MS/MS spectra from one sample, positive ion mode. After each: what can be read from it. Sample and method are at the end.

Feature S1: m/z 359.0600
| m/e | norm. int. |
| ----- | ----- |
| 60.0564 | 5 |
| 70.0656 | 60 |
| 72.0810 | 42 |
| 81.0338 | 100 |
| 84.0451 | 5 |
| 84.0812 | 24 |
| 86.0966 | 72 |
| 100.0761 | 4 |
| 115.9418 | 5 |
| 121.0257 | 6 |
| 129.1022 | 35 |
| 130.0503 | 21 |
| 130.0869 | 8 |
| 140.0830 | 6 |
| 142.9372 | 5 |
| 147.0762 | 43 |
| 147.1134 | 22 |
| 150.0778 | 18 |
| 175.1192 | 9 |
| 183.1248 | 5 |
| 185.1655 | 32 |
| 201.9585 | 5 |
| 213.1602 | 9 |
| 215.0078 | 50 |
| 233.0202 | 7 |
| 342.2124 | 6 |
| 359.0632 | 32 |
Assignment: [M+Na]+ of C11H17N2O8P; a weak lead is COP(=O)(O)OCC1OC(n2cc(C)c(=O)[nH]c2=O)CC1O or something close to it. Elutes at 26 s.
Chance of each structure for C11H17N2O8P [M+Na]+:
  COP(=O)(O)OCC1OC(n2cc(C)c(=O)[nH]c2=O)CC1O (0.20)
  Cc1cn(C2CC(O)C(COCP(=O)(O)O)O2)c(=O)[nH]c1=O (0.08)
  Cc1cn(C2CC(O)C(C)(OCP(=O)(O)O)O2)c(=O)[nH]c1=O (0.04)
  none of these (0.68)
Assigned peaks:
  359.0632 = C11H17N2NaO8P+ (precursor)
  215.0078 = C6H9NaO5P+
  147.1134 = C6H15N2O2+
  147.0762 = C5H11N2O3+
  130.0869 = C6H12NO2+
  130.0503 = C5H8NO3+
  129.1022 = C6H13N2O+
  121.0257 = C5H6NaO2+
  100.0761 = C5H10NO+
  86.0966 = C5H12N+
  84.0812 = C5H10N+
  84.0451 = C4H6NO+
  81.0338 = C5H5O+
  72.0810 = C4H10N+
  70.0656 = C4H8N+

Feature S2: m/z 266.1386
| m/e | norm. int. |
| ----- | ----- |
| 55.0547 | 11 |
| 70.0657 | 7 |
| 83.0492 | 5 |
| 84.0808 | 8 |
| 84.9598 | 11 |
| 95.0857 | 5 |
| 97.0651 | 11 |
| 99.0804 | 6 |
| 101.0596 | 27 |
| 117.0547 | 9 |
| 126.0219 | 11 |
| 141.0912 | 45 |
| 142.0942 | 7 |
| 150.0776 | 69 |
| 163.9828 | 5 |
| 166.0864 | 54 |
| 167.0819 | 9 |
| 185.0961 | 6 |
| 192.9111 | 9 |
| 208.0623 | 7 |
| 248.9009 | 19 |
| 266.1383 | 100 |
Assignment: Tentative composition C14H20NO4+. Elutes at 36 s.
Assigned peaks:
  266.1383 = C14H20NO4+ (precursor)
  185.0961 = C13H13O+ (CH7NO3 lost)
  166.0864 = C9H12NO2+
  141.0912 = C8H13O2+
  117.0547 = C5H9O3+
  101.0596 = C5H9O2+
  99.0804 = C6H11O+
  97.0651 = C6H9O+
  95.0857 = C7H11+
  84.0808 = C5H10N+
  83.0492 = C5H7O+
  70.0657 = C4H8N+
  55.0547 = C4H7+

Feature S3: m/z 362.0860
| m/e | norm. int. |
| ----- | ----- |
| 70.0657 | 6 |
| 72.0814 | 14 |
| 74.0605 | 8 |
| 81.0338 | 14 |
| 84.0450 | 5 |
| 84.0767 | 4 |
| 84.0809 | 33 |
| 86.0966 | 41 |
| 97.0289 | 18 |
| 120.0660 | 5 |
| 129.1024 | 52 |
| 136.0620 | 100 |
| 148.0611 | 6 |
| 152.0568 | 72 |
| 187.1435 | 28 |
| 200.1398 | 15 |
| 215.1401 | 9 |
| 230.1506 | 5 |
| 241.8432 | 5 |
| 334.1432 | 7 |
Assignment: C11H17N5O7P+; most likely C11H16N5O7P as [M+H]+. No structure assigned. A better scan would help confirm this. Elutes at 26 s.
Chance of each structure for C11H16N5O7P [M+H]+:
  COP(=O)(O)OCC1OC(n2cnc3c(N)ncnc32)C(O)C1O (0.19)
  2'-O-methyladenosine 5'-monophosphate, COC1C(O)C(COP(=O)(O)O)OC1n1cnc2c(N)ncnc21 (0.04)
  none of these (0.77)
Assigned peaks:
  152.0568 = C5H6N5O+
  136.0620 = C5H6N5+
  129.1024 = C6H13N2O+
  120.0660 = C4H10NO3+
  97.0289 = C5H5O2+
  86.0966 = C5H12N+
  84.0809 = C5H10N+
  84.0450 = C4H6NO+
  81.0338 = C5H5O+
  74.0605 = C3H8NO+
  72.0814 = C4H10N+
  70.0657 = C4H8N+

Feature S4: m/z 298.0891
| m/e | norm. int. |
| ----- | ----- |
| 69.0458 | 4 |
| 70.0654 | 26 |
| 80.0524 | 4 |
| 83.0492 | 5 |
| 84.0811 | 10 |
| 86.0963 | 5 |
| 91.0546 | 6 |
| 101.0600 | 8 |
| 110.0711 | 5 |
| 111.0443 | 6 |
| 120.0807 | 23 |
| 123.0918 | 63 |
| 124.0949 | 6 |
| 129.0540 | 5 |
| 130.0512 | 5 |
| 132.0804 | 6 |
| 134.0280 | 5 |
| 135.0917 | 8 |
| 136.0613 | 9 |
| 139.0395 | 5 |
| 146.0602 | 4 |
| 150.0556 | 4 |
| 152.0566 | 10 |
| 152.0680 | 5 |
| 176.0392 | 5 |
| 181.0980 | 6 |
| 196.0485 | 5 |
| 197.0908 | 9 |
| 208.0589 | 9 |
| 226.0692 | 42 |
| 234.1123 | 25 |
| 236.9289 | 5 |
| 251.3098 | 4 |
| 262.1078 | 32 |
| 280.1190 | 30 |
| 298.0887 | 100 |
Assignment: Composition C11H17NNaO7+; not identified further. A better scan would help confirm this. Elutes at 30 s.

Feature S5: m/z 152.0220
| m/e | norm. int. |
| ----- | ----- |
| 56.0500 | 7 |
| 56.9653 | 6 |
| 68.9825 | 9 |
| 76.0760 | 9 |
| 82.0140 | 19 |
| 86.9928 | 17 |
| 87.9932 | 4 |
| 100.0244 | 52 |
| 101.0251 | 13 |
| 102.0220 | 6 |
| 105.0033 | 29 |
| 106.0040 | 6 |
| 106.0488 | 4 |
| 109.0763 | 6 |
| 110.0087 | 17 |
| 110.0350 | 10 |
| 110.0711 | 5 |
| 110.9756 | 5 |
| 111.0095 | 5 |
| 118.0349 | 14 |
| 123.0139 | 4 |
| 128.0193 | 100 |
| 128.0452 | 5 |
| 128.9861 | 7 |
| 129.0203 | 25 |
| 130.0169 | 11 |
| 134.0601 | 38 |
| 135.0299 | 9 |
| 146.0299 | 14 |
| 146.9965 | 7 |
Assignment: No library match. Formula: undetermined. Neutral losses: H2S to 118.0349. Elutes at 16 s.

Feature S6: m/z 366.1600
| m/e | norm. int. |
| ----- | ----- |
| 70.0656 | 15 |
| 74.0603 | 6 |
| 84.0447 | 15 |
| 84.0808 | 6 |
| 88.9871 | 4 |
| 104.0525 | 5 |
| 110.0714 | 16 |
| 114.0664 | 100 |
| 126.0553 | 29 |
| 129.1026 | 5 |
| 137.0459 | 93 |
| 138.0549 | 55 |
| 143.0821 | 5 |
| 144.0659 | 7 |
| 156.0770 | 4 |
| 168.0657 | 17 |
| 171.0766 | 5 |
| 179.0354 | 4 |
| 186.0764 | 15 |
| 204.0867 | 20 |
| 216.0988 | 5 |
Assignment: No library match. Formula: undetermined. Fragments with one fitting formula: 168.0657 C8H10NO3+, 144.0659 C6H10NO3+, 138.0549 C7H8NO2+, 137.0459 C5H5N4O+, 126.0553 C6H8NO2+, 114.0664 C4H8N3O+, 110.0714 C5H8N3+, 84.0808 C5H10N+, 84.0447 C4H6NO+, 74.0603 C3H8NO+, 70.0656 C4H8N+. Commonly read as 110.0714 (histidine immonium), 84.0447 (glutamate or glutamine fragment), 70.0656 (proline immonium), though other structures fit. Elutes at 24 s.

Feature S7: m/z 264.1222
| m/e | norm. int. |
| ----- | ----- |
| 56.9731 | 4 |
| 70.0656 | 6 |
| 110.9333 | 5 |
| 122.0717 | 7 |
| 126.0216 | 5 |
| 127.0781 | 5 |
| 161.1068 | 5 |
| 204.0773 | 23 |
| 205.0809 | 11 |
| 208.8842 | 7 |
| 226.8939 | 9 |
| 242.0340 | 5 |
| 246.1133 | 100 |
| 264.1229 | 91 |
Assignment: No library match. Candidate ion formulas, none certain: C14H18NO4+, score 0.62. The first would be C14H17NO4 as [M+H]+. Assuming C14H18NO4+: fragment formulas: 246.1133 C14H16NO3+, 70.0656 C4H8N+. Elutes at 38 s.

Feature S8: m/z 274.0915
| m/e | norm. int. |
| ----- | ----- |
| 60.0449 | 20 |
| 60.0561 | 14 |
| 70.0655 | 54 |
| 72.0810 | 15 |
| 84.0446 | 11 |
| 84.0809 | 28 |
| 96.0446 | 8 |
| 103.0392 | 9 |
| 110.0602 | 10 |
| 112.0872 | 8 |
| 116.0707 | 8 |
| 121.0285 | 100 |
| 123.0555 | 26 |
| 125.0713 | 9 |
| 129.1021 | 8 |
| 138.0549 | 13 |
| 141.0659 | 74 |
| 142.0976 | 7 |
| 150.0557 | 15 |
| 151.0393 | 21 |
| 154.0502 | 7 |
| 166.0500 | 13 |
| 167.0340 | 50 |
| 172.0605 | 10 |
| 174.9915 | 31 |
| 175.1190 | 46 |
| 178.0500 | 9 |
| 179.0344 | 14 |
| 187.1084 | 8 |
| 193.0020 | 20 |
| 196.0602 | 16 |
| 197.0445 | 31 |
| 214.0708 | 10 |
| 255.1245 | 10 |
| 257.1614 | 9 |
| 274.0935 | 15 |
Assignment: [M+H-2H2O]+ of C11H19NO9; a weak lead is N-acetylneuraminate, CC(=O)NC1C(O)CC(O)(C(=O)O)OC1C(O)C(O)CO or something close to it. Elutes at 19 s.
Chance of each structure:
  N-acetylneuraminate, CC(=O)NC1C(O)CC(O)(C(=O)O)OC1C(O)C(O)CO as [M+H-2H2O]+ (0.48)
  5-N-Acetyl-2-deoxy-2,3-didehydro-neuraminic acid, CC(=O)NC1C(O)C=C(C(=O)O)OC1C(O)C(O)CO as [M+H-H2O]+ (0.21)
  N-acetyl-2,7-anhydro-alpha-neuraminic acid, CC(=O)NC1C(O)CC2(C(=O)O)OC(C(O)CO)C1O2 as [M+H-H2O]+ (0.04)
  Aceneuramic acid, CC(=O)NC(C(O)CC(=O)C(=O)O)C(O)C(O)C(O)CO as [M+H-2H2O]+ (0.04)
  CC(=O)NC1C2CC(O)(OC1C(O)C(O)CO)C(=O)O2 as [M+H-H2O]+ (0.03)
  none of these (0.20)
Assigned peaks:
  274.0935 = C11H16NO7+ (precursor)
  214.0708 = C9H12NO5+ (C2H4O2 lost)
  197.0445 = C9H9O5+ (C2H7NO2 lost)
  196.0602 = C9H10NO4+ (C2H6O3 lost)
  179.0344 = C9H7O4+ (C2H9NO3 lost)
  178.0500 = C9H8NO3+ (C2H8O4 lost)
  172.0605 = C7H10NO4+
  167.0340 = C8H7O4+
  166.0500 = C8H8NO3+
  154.0502 = C7H8NO3+
  151.0393 = C8H7O3+
  150.0557 = C8H8NO2+
  138.0549 = C7H8NO2+
  121.0285 = C7H5O2+
  116.0707 = C5H10NO2+
  110.0602 = C6H8NO+
  103.0392 = C4H7O3+
  96.0446 = C5H6NO+
  84.0809 = C5H10N+
  84.0446 = C4H6NO+
  72.0810 = C4H10N+
  70.0655 = C4H8N+
  60.0449 = C2H6NO+

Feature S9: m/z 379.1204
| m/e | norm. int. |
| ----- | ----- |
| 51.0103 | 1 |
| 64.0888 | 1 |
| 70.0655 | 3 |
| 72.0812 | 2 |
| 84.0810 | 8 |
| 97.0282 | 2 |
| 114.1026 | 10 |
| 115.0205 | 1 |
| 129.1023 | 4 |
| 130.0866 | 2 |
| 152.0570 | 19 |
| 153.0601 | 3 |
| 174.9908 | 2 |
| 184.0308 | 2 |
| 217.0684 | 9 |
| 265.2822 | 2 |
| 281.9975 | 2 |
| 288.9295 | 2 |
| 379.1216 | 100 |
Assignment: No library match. Formula: undetermined. Neutral losses: C6H10O5 to 217.0684. Fragments with one fitting formula: 130.0866 C6H12NO2+, 129.1023 C6H13N2O+, 114.1026 C5H12N3+, 97.0282 C5H5O2+, 84.0810 C5H10N+, 72.0812 C4H10N+, 70.0655 C4H8N+. Commonly read as 84.0810 (lysine or pipecolate immonium), 70.0655 (proline immonium), though other structures fit. Elutes at 19 s.

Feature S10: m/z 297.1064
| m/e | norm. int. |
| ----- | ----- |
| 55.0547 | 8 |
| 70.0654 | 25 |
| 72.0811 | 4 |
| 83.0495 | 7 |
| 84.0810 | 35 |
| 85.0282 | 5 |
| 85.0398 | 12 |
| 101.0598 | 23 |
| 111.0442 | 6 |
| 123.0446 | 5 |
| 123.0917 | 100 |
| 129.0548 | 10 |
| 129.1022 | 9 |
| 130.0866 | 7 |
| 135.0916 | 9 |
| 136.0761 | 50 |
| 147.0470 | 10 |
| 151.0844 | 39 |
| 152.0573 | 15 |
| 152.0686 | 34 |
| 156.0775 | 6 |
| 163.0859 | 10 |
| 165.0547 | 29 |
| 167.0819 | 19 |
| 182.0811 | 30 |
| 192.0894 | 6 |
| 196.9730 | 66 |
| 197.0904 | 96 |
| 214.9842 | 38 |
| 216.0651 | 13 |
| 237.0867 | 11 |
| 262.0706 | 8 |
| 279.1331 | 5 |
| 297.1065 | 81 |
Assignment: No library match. Formula: undetermined. Neutral losses: C2H4O2 to 237.0867. Fragments with one fitting formula: 167.0819 C8H11N2O2+, 136.0761 C8H10NO+, 135.0916 C8H11N2+, 130.0866 C6H12NO2+, 129.1022 C6H13N2O+, 129.0548 C6H9O3+, 123.0917 C7H11N2+, 123.0446 C7H7O2+, 111.0442 C6H7O2+, 101.0598 C5H9O2+, 85.0398 C3H5N2O+, 84.0810 C5H10N+, 83.0495 C5H7O+, 70.0654 C4H8N+, 55.0547 C4H7+. Commonly read as 136.0761 (tyrosine immonium), 84.0810 (lysine or pipecolate immonium), 70.0654 (proline immonium), though other structures fit. Elutes at 26 s.

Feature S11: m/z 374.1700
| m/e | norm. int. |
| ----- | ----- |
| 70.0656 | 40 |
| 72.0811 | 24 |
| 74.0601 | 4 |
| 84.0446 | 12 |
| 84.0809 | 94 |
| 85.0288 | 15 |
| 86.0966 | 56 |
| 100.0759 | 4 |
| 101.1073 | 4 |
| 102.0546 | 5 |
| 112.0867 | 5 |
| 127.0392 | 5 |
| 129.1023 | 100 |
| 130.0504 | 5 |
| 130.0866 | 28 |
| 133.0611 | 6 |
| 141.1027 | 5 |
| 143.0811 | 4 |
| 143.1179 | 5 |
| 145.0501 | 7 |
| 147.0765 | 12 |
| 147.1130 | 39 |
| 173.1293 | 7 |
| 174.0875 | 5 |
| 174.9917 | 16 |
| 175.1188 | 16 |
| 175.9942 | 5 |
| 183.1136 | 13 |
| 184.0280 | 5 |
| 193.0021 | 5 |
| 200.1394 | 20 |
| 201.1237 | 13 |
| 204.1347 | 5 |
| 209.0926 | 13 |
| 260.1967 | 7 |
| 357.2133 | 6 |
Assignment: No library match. Formula: undetermined. Fragments with one fitting formula: 147.1130 C6H15N2O2+, 147.0765 C5H11N2O3+, 143.1179 C7H15N2O+, 141.1027 C7H13N2O+, 130.0866 C6H12NO2+, 129.1023 C6H13N2O+, 102.0546 C4H8NO2+, 86.0966 C5H12N+, 85.0288 C4H5O2+, 84.0809 C5H10N+, 84.0446 C4H6NO+, 72.0811 C4H10N+, 70.0656 C4H8N+. Commonly read as 86.0966 (leucine or isoleucine immonium), 84.0809 (lysine or pipecolate immonium), 70.0656 (proline immonium), though other structures fit. Elutes at 20 s.

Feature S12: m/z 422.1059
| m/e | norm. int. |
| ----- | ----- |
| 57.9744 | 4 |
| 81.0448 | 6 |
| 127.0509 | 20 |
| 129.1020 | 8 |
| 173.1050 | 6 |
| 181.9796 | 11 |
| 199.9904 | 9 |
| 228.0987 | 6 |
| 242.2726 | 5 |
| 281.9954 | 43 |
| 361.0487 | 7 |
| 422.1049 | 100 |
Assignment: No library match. Formula: undetermined. Fragments with one fitting formula: 127.0509 C5H7N2O2+, 81.0448 C4H5N2+. Elutes at 18 s.

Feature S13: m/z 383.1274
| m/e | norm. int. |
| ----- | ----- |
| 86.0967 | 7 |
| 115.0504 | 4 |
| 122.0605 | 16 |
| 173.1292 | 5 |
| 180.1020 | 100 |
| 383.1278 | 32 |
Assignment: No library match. Candidate ion formulas, none certain: C17H23N2O6S+, score 0.71. The first would be C17H22N2O6S as [M+H]+. Assuming C17H23N2O6S+: main product ions: 180.1020 C10H14NO2+, 173.1292 C8H17N2O2+, 122.0605 C7H8NO+, 115.0504 C4H7N2O2+, 86.0967 C5H12N+. Elutes at 134 s.

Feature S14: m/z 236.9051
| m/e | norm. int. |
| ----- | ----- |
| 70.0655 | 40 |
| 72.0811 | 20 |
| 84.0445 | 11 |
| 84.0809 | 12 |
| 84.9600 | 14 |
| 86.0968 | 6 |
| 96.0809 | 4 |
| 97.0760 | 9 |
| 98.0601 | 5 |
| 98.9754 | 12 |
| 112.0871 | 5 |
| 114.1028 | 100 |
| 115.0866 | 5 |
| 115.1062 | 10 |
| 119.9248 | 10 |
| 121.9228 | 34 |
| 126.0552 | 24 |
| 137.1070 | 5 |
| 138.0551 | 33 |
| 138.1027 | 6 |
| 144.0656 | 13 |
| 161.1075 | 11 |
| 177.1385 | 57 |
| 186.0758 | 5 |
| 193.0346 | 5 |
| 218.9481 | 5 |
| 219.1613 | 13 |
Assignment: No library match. Formula: undetermined. Elutes at 14 s.

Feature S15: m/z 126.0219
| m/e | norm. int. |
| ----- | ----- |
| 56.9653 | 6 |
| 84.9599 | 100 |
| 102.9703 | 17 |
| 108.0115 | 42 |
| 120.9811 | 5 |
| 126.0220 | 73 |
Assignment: Composition C2H8NO3S+; not identified further. Possibly formed in the source. Some main peaks are unassigned, so the spectrum may be mixed. Elutes at 105 s.

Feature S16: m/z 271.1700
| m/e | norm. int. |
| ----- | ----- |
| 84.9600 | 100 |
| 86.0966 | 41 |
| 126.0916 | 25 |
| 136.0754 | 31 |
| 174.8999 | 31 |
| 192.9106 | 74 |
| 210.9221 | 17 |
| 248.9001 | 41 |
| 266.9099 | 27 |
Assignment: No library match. Formula: undetermined. Fragments with one fitting formula: 86.0966 C5H12N+. Commonly read as 86.0966 (leucine or isoleucine immonium), though other structures fit. Elutes at 128 s.

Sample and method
Species: Rattus norvegicus
Instrument: Q Exactive
Preparation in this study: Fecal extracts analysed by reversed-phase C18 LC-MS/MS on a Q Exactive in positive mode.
Treatment: control diet
Setting: chronic disruption of rhythms
Material: feces
Study: ONR Primary - Rat - fecal
Accession: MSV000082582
